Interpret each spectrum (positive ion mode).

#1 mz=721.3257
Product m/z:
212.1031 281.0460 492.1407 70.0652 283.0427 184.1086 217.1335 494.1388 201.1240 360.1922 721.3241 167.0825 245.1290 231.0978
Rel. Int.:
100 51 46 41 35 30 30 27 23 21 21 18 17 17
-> Low-mass fragments fit 70.0652 C4H8N+. Commonly read as 70.0652 (proline immonium), though other structures fit. Observed at 337 s.

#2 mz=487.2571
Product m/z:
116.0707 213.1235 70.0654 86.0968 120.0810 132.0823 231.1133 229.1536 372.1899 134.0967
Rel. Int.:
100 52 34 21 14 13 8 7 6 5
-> Ion formula probably C25H35N4O6+. Confidence 0.66. Observed at 353 s.
Peak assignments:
  231.1133: C13H15N2O2+
  213.1235: C10H17N2O3+
  134.0967: C9H12N+
  120.0810: C8H10N+
  116.0707: C5H10NO2+
  86.0968: C5H12N+
  70.0654: C4H8N+
Ranked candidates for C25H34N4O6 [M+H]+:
  CC(C)CC(NC(=O)C(Cc1ccccc1)NC(=O)C1CCC(=O)N1)C(=O)N1CCCC1C(=O)O (in silico), p=0.14
  something else, p=0.86

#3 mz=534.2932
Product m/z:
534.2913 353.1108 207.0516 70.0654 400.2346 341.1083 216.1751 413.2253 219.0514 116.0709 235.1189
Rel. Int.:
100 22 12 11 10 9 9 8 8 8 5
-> Low-mass fragments fit 116.0709 C5H10NO2+, 70.0654 C4H8N+. Commonly read as 70.0654 (proline immonium), though other structures fit. Observed at 422 s.

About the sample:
Organism or sample type: Burkholderia
Instrument: impact
Preparation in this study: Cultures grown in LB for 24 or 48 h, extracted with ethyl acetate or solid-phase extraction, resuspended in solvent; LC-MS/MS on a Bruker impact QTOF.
Extract: solid-phase extraction
Time: 24 h
Medium: LB
Strain: Burkholderia multivorans CF-1
Study: Burkholderia trimethoprim LB
Tags: Burkholderia, Trimethoprim
